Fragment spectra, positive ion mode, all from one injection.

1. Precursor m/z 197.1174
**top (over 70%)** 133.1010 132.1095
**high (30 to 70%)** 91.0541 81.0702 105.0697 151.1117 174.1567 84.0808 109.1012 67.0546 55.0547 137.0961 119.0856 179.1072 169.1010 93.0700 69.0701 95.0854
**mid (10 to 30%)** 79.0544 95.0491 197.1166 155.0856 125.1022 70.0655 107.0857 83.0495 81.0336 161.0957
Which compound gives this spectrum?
Losses from the precursor: H2O to 179.1072, CH2O2 to 151.1117, C2H4O2 to 137.0961, CH2O2 + H2O to 133.1010. By mass alone: 151.1117 C10H15O+, 137.0961 C9H13O+, 133.1010 C10H13+, 119.0856 C9H11+, 109.1012 C8H13+, 107.0857 C8H11+, 105.0697 C8H9+, 95.0854 C7H11+, 95.0491 C6H7O+, 93.0700 C7H9+, 91.0541 C7H7+, 83.0495 C5H7O+, 81.0702 C6H9+, 81.0336 C5H5O+, 79.0544 C6H7+, 69.0701 C5H9+, 67.0546 C5H7+, 55.0547 C4H7+. Often a marker: 91.0541 (benzyl or tropylium); isomers are possible. tR 3.9 min.

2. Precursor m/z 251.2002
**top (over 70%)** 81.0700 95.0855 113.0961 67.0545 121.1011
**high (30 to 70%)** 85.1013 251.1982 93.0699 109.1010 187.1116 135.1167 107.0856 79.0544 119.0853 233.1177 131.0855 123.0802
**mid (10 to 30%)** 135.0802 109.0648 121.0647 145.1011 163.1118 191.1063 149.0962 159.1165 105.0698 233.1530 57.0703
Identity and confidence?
By mass alone: 163.1118 C11H15O+, 149.0962 C10H13O+, 135.1167 C10H15+, 135.0802 C9H11O+, 123.0802 C8H11O+, 121.1011 C9H13+, 121.0647 C8H9O+, 119.0853 C9H11+, 113.0961 C7H13O+, 109.1010 C8H13+, 109.0648 C7H9O+, 107.0856 C8H11+, 105.0698 C8H9+, 95.0855 C7H11+, 93.0699 C7H9+, 85.1013 C6H13+, 81.0700 C6H9+, 79.0544 C6H7+, 67.0545 C5H7+, 57.0703 C4H9+. tR 4.0 min.

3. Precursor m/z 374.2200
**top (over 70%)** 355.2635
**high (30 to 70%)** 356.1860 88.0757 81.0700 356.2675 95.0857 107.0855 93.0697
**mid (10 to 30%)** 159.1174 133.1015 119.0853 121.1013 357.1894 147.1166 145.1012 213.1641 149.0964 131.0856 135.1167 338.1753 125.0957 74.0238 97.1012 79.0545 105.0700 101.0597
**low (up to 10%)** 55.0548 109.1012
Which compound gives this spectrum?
By mass alone: 159.1174 C12H15+, 149.0964 C10H13O+, 147.1166 C11H15+, 145.1012 C11H13+, 135.1167 C10H15+, 133.1015 C10H13+, 131.0856 C10H11+, 121.1013 C9H13+, 119.0853 C9H11+, 109.1012 C8H13+, 107.0855 C8H11+, 105.0700 C8H9+, 101.0597 C5H9O2+, 97.1012 C7H13+, 95.0857 C7H11+, 93.0697 C7H9+, 88.0757 C4H10NO+, 81.0700 C6H9+, 79.0545 C6H7+, 74.0238 C2H4NO2+, 55.0548 C4H7+. tR 4.1 min.

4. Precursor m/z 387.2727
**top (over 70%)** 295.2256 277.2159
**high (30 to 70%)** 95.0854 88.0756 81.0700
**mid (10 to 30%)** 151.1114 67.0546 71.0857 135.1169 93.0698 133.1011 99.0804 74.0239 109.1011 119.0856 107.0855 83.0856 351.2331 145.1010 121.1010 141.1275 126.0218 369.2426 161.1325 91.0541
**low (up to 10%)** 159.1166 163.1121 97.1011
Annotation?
C21H39O6+; most likely C21H38O6 as [M+H]+. No structure assigned. tR 4.6 min.
Fragment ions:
67.0546 C5H7+
71.0857 C5H11+
81.0700 C6H9+
83.0856 C6H11+
91.0541 C7H7+
93.0698 C7H9+
95.0854 C7H11+
97.1011 C7H13+
99.0804 C6H11O+
107.0855 C8H11+
109.1011 C8H13+
119.0856 C9H11+
121.1010 C9H13+
133.1011 C10H13+
135.1169 C10H15+
141.1275 C9H17O+
145.1010 C11H13+
151.1114 C10H15O+
159.1166 C12H15+
161.1325 C12H17+
163.1121 C11H15O+
277.2159 C18H29O2+
295.2256 C18H31O3+ (C3H8O3 lost)

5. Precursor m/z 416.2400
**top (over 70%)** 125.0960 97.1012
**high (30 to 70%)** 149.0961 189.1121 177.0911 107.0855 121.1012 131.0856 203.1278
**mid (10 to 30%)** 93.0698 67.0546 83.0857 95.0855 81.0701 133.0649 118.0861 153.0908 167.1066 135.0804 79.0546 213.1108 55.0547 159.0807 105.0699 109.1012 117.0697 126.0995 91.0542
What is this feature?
By mass alone: 149.0961 C10H13O+, 135.0804 C9H11O+, 131.0856 C10H11+, 125.0960 C8H13O+, 121.1012 C9H13+, 118.0861 C5H12NO2+, 117.0697 C9H9+, 109.1012 C8H13+, 107.0855 C8H11+, 105.0699 C8H9+, 97.1012 C7H13+, 95.0855 C7H11+, 93.0698 C7H9+, 91.0542 C7H7+, 83.0857 C6H11+, 81.0701 C6H9+, 79.0546 C6H7+, 67.0546 C5H7+, 55.0547 C4H7+. Tentative formulas, best first: C19H34N3O7+ (100% of fragment height). tR 4.9 min.

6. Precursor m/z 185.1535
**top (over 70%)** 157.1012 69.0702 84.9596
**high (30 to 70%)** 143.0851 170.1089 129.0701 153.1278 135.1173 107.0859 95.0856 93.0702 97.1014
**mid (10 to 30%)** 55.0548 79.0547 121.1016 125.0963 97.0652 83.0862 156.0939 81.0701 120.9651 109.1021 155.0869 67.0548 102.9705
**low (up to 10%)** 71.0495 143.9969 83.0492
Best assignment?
C11H21O2+; most likely C11H20O2 as [M+H]+. No structure assigned. tR 5.0 min.
Fragment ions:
55.0548 C4H7+
67.0548 C5H7+
69.0702 C5H9+
71.0495 C4H7O+
79.0547 C6H7+
81.0701 C6H9+
83.0492 C5H7O+
83.0862 C6H11+
93.0702 C7H9+ (C4H12O2 lost)
95.0856 C7H11+ (C4H10O2 lost)
97.0652 C6H9O+ (C5H12O lost)
97.1014 C7H13+ (C4H8O2 lost)
107.0859 C8H11+ (C3H10O2 lost)
109.1021 C8H13+ (C3H8O2 lost)
121.1016 C9H13+ (C2H8O2 lost)
125.0963 C8H13O+ (C3H8O lost)
135.1173 C10H15+ (CH6O2 lost)
153.1278 C10H17O+ (CH4O lost)

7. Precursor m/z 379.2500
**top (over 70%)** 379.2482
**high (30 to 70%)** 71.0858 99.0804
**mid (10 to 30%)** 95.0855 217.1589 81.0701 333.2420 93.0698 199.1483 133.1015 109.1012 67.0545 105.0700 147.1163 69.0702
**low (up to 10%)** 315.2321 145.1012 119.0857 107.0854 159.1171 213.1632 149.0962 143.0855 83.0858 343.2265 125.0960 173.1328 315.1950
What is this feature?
Ion formula probably C22H35O5+. tR 5.1 min.
Fragment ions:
67.0545 C5H7+
69.0702 C5H9+
71.0858 C5H11+
81.0701 C6H9+
83.0858 C6H11+
93.0698 C7H9+
95.0855 C7H11+
99.0804 C6H11O+
105.0700 C8H9+
107.0854 C8H11+
109.1012 C8H13+
119.0857 C9H11+
125.0960 C8H13O+
133.1015 C10H13+
143.0855 C11H11+
145.1012 C11H13+
147.1163 C11H15+
149.0962 C10H13O+
159.1171 C12H15+
173.1328 C13H17+
199.1483 C15H19+
213.1632 C16H21+
217.1589 C15H21O+
315.1950 C20H27O3+ (C2H8O2 lost)
315.2321 C21H31O2+ (CH2O2 + H2O lost)
333.2420 C21H33O3+ (CH2O2 lost)
343.2265 C22H31O3+ (2 H2O lost)
379.2482 C22H35O5+ (precursor)

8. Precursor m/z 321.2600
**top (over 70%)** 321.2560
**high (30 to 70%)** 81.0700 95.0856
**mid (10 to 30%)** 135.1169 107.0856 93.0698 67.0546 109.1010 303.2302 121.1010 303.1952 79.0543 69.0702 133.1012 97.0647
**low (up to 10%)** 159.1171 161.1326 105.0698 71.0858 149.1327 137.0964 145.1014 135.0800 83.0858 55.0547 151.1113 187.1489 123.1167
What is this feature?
By mass alone: 161.1326 C12H17+, 149.1327 C11H17+, 135.1169 C10H15+, 133.1012 C10H13+, 123.1167 C9H15+, 121.1010 C9H13+, 109.1010 C8H13+, 107.0856 C8H11+, 105.0698 C8H9+, 97.0647 C6H9O+, 95.0856 C7H11+, 93.0698 C7H9+, 83.0858 C6H11+, 81.0700 C6H9+, 79.0543 C6H7+, 71.0858 C5H11+, 69.0702 C5H9+, 67.0546 C5H7+, 55.0547 C4H7+. tR 5.1 min.

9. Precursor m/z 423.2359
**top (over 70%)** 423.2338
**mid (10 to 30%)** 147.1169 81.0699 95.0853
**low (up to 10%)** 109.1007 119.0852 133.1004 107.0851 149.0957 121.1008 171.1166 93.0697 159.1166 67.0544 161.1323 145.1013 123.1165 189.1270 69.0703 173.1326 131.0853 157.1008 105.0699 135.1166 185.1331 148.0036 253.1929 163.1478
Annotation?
C21H36NaO7+; most likely C21H36O7 as [M+Na]+. No structure assigned. This scan alone may not settle the call. tR 5.3 min.
Fragment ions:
67.0544 C5H7+
69.0703 C5H9+
81.0699 C6H9+
93.0697 C7H9+
95.0853 C7H11+
105.0699 C8H9+
107.0851 C8H11+
109.1007 C8H13+
119.0852 C9H11+
121.1008 C9H13+
123.1165 C9H15+
131.0853 C10H11+
133.1004 C10H13+
135.1166 C10H15+
145.1013 C11H13+
147.1169 C11H15+
149.0957 C10H13O+
157.1008 C12H13+
159.1166 C12H15+
161.1323 C12H17+
163.1478 C12H19+
171.1166 C13H15+
173.1326 C13H17+
185.1331 C14H17+
189.1270 C13H17O+
423.2338 C21H36NaO7+ (precursor)

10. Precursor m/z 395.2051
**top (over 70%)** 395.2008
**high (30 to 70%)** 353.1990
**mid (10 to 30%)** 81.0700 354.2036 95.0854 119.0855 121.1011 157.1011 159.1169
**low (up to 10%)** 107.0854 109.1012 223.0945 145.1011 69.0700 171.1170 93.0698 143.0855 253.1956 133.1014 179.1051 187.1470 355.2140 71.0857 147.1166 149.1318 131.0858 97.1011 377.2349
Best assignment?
By mass alone: 171.1170 C13H15+, 159.1169 C12H15+, 157.1011 C12H13+, 149.1318 C11H17+, 147.1166 C11H15+, 145.1011 C11H13+, 143.0855 C11H11+, 133.1014 C10H13+, 131.0858 C10H11+, 121.1011 C9H13+, 119.0855 C9H11+, 109.1012 C8H13+, 107.0854 C8H11+, 97.1011 C7H13+, 95.0854 C7H11+, 93.0698 C7H9+, 81.0700 C6H9+, 71.0857 C5H11+, 69.0700 C5H9+. tR 5.3 min.

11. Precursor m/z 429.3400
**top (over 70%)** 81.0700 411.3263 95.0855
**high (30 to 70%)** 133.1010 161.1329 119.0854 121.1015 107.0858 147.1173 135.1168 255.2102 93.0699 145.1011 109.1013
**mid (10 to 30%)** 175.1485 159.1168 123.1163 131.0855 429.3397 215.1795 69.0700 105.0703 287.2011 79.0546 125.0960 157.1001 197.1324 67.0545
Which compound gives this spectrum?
By mass alone: 161.1329 C12H17+, 159.1168 C12H15+, 147.1173 C11H15+, 145.1011 C11H13+, 135.1168 C10H15+, 133.1010 C10H13+, 131.0855 C10H11+, 125.0960 C8H13O+, 123.1163 C9H15+, 121.1015 C9H13+, 119.0854 C9H11+, 109.1013 C8H13+, 107.0858 C8H11+, 105.0703 C8H9+, 95.0855 C7H11+, 93.0699 C7H9+, 81.0700 C6H9+, 79.0546 C6H7+, 69.0700 C5H9+, 67.0545 C5H7+. tR 5.4 min.

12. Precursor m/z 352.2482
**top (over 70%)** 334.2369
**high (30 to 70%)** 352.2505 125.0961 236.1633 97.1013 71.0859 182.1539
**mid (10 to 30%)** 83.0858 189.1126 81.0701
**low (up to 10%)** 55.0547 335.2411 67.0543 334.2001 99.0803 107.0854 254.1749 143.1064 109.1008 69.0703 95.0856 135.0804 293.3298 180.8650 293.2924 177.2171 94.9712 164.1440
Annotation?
Losses from the precursor: H2O to 334.2369. By mass alone: 143.1064 C8H15O2+, 135.0804 C9H11O+, 125.0961 C8H13O+, 109.1008 C8H13+, 107.0854 C8H11+, 99.0803 C6H11O+, 97.1013 C7H13+, 95.0856 C7H11+, 83.0858 C6H11+, 81.0701 C6H9+, 71.0859 C5H11+, 69.0703 C5H9+, 67.0543 C5H7+, 55.0547 C4H7+. tR 5.9 min.

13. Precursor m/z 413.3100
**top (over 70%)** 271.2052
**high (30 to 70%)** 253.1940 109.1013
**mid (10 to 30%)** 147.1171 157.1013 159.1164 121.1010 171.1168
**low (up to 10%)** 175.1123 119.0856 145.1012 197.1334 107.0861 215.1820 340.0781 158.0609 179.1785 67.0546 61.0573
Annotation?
By mass alone: 171.1168 C13H15+, 159.1164 C12H15+, 157.1013 C12H13+, 147.1171 C11H15+, 145.1012 C11H13+, 121.1010 C9H13+, 119.0856 C9H11+, 109.1013 C8H13+, 107.0861 C8H11+, 67.0546 C5H7+. tR 6.5 min.

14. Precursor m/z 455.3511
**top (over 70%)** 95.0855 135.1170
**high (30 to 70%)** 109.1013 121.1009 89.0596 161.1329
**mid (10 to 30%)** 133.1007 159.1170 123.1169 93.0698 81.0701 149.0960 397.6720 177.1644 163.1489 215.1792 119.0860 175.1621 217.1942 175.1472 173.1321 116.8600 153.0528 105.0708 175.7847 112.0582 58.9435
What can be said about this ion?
C30H47O3+; most likely C30H46O3 as [M+H]+. No structure assigned. tR 6.7 min.
Fragment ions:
81.0701 C6H9+
93.0698 C7H9+
95.0855 C7H11+
105.0708 C8H9+
109.1013 C8H13+
119.0860 C9H11+
121.1009 C9H13+
123.1169 C9H15+
133.1007 C10H13+
135.1170 C10H15+
149.0960 C10H13O+
159.1170 C12H15+
161.1329 C12H17+
163.1489 C12H19+
173.1321 C13H17+
175.1472 C13H19+
177.1644 C13H21+
215.1792 C16H23+
217.1942 C16H25+
Structure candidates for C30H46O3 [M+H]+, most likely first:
Betulonic acid, C=C(C)C1CCC2(C(=O)O)CCC3(C)C(CCC4C5(C)CCC(=O)C(C)(C)C5CCC43C)C12: 9%
3-Hydroxy-11-ursen-28,13-olide, CC1CCC23CCC4(C)C5(C)CCC6C(C)(C)C(O)CCC6(C)C5C=CC4(OC2=O)C3C1C: 4%
none of these: 87%

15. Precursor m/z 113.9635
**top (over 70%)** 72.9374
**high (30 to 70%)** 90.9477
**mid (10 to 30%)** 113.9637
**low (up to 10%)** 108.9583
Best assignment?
Reads as iron adduct ion (FeC2H4NO+). tR 8.1 min.

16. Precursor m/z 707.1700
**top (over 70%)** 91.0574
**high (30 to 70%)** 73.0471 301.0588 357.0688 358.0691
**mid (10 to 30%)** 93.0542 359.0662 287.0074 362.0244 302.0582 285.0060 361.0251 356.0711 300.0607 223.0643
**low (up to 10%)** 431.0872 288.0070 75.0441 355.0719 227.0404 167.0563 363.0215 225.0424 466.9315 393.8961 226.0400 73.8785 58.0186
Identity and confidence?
By mass alone: 167.0563 C6H7N4O2+, 93.0542 C3H9O3+, 75.0441 C3H7O2+. tR 9.3 min.

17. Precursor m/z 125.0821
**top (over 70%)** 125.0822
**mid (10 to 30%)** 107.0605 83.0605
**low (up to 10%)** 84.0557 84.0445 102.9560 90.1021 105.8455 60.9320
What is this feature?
Ion formula probably C5H9N4+. tR 11.3 min.

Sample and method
Species: Mus musculus
MS platform: Q Exactive
Study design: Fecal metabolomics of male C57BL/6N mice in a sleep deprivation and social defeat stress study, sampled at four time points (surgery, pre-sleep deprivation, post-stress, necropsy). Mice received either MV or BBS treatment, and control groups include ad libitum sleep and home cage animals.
Treatment: MV
Material: stool
Extract: methanol-water (1:1)
Strain: C57BL/6N
Method: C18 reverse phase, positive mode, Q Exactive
Time: post stress
Latitude and longitude as deposited: 42.06 N, 87.67 W
Sleep: ad libitum
Title: ONR Primary - Stool
